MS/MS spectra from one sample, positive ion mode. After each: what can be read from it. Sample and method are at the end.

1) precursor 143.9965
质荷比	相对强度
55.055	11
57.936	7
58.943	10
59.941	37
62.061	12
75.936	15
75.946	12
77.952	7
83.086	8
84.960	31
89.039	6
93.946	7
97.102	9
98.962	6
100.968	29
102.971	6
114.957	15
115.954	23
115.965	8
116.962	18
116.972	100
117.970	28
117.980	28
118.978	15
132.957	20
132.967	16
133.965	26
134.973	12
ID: Reads as inorganic or metal-containing ion.

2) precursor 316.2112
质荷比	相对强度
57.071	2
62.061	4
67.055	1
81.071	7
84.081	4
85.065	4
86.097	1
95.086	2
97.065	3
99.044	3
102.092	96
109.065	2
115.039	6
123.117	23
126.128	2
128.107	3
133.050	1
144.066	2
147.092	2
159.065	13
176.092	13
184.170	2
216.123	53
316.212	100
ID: Tentatively COC(=O)CCC(=O)OCCN1C(C)(C)CC(O)CC1(C)C (C16H29NO5, [M+H]+). Likely class: Fatty Acyls.
Peaks: 316.212 = C16H30NO5+ (precursor) | 216.123 = C10H18NO4+ | 176.092 = C7H14NO4+ | 159.065 = C7H11O4+ | 123.117 = C9H15+ | 115.039 = C5H7O3+ | 102.092 = C5H12NO+ | 85.065 = C5H9O+ | 84.081 = C5H10N+ | 81.071 = C6H9+ | 62.061 = C2H8NO+
Candidates for C16H29NO5 [M+H]+, with the chance of each: COC(=O)CCC(=O)OCCN1C(C)(C)CC(O)CC1(C)C, p=0.62 | C=C(CC(=O)OC)OOCCN1C(C)(C)CC(O)CC1(C)C, p=0.07 | COC(=O)CCC(=O)OCCN1C(C)(C)CCC(O)C1(C)C, p=0.05 | other, p=0.26

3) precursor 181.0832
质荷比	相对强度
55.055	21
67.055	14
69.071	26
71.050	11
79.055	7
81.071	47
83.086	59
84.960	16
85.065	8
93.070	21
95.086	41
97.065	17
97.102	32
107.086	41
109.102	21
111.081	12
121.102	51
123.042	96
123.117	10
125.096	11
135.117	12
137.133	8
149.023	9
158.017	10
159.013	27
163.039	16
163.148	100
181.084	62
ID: Best ion formula, uncertain: C8H14NaO3+. The call may need more than this one scan.
Peaks: 181.084 = C8H14NaO3+ (precursor) | 123.042 = C5H8NaO2+ | 111.081 = C7H11O+ | 107.086 = C8H11+ | 97.102 = C7H13+ | 97.065 = C6H9O+ | 95.086 = C7H11+ | 93.070 = C7H9+ | 85.065 = C5H9O+ | 83.086 = C6H11+ | 81.071 = C6H9+ | 79.055 = C6H7+ | 71.050 = C4H7O+ | 69.071 = C5H9+ | 67.055 = C5H7+ | 55.055 = C4H7+
Candidates for C8H14O3 [M+Na]+, with the chance of each: 1-hydroxypropyl 2-methylbut-2-enoate, CC=C(C)C(=O)OC(O)CC, p=0.17 | 4-hydroxy-4-methylheptane-2,6-dione, CC(=O)CC(C)(O)CC(C)=O, p=0.06 | 1-hydroxypropyl 3-methylbut-2-enoate, CCC(O)OC(=O)C=C(C)C, p=0.04 | 6-hydroxy-6-methylheptane-2,4-dione, CC(=O)CC(=O)CC(C)(C)O, p=0.04 | other, p=0.69

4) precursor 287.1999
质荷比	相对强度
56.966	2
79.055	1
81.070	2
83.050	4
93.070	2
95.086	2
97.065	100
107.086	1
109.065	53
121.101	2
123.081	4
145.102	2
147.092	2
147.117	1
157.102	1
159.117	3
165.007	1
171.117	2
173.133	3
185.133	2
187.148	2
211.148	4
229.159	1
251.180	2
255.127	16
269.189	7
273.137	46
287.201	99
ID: Tentatively 4-Androstene-3,17-dione, CC12CCC3C(CCC4=CC(=O)CCC43C)C1CCC2=O (C19H26O2, [M+H]+). Likely class: Steroids and steroid derivatives.
Peaks: 287.201 = C19H27O2+ (precursor) | 123.081 = C8H11O+ | 109.065 = C7H9O+ | 97.065 = C6H9O+ | 83.050 = C5H7O+
Candidates for C19H26O2 [M+H]+, with the chance of each: 4-Androstene-3,17-dione, CC12CCC3C(CCC4=CC(=O)CCC43C)C1CCC2=O, p=0.59 | CC1C(=O)CCC2C1CC1C2CCC2=CC(=O)CCC21C, p=0.04 | other, p=0.37

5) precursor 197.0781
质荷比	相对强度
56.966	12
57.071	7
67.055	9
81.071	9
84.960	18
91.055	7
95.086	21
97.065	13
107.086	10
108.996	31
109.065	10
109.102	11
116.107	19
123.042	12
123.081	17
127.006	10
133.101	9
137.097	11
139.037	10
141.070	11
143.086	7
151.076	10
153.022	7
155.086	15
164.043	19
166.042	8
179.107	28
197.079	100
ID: Best ion formula, uncertain: C8H14NaO4+. The call may need more than this one scan.

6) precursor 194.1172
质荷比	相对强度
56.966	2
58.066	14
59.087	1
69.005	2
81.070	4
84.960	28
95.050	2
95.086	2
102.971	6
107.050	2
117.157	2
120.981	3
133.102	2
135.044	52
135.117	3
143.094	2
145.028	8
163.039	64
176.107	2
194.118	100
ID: Ion formula C11H16NO2+; adduct and structure open.

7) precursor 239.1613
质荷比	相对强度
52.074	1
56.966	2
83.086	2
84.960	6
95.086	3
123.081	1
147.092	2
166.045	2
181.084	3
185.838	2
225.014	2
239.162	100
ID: Low-mass fragments fit 83.086 C6H11+.

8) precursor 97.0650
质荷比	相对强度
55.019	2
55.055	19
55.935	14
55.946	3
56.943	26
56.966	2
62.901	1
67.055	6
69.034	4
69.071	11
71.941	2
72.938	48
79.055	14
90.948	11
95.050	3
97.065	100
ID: Ion formula C6H9O+; adduct and structure open. May be an in-source fragment.

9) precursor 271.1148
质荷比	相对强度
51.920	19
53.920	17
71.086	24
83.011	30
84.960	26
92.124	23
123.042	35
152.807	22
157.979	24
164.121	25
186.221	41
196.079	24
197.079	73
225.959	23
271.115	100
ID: Best ion formula, uncertain: C11H20NaO6+. The call may need more than this one scan.

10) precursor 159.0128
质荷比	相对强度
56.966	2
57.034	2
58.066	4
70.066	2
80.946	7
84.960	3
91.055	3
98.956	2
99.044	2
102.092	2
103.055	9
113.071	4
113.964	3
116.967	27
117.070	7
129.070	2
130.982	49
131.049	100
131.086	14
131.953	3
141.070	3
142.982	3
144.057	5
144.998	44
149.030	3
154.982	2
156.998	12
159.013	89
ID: Reads as inorganic or metal-containing ion.

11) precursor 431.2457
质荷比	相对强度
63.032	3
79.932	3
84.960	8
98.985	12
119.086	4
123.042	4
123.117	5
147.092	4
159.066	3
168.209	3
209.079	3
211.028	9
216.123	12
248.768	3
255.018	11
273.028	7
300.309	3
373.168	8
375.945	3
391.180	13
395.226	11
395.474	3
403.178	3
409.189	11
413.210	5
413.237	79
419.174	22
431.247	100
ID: Losses from the precursor: H2O to 413.237, 2 H2O to 395.226. Low-mass fragments fit 147.092 C9H11N2+, 123.117 C9H15+.

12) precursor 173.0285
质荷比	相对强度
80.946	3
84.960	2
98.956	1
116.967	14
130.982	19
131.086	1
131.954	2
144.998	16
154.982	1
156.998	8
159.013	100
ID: Likely magnesium adduct ion: MgC4H6N4ONa+.

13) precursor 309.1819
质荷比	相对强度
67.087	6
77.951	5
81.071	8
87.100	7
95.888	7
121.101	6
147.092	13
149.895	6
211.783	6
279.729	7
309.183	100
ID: Ion formula C19H26NaO2+; adduct and structure open. This ion alone may not settle the call.

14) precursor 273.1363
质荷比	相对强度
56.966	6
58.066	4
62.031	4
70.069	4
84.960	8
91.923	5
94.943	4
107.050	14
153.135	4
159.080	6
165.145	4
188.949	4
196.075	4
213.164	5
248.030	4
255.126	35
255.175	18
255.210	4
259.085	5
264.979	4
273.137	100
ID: Losses from the precursor: H2O to 255.126. Low-mass fragments fit 107.050 C7H7O+.

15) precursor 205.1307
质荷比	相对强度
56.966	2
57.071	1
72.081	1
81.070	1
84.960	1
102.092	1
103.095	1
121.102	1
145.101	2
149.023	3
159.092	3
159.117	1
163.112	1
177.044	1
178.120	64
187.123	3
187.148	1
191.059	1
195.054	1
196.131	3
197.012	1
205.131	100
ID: Best ion formula, uncertain: C10H18N2NaO+. The call may need more than this one scan.
Peaks: 205.131 = C10H18N2NaO+ (precursor) | 178.120 = C9H17NNaO+

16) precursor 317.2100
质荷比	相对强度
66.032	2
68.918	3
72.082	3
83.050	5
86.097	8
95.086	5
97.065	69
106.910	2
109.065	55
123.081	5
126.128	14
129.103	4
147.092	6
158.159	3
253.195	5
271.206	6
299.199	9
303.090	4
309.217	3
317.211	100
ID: Low-mass fragments fit 129.103 C6H13N2O+, 126.128 C8H16N+, 123.081 C8H11O+, 109.065 C7H9O+, 97.065 C6H9O+, 95.086 C7H11+, 86.097 C5H12N+, 83.050 C5H7O+.

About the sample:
MS platform: Q Exactive
Preparation in this study: Chemical standards in plate wells, analysed by LC-MS/MS on a Q Exactive.
Material: chemical standards (plate 2)
Method: Q Exactive, re-run after instrument repair
Run type: standard
Data set: MSMS-Chooser - GNPS00002 CORRECT
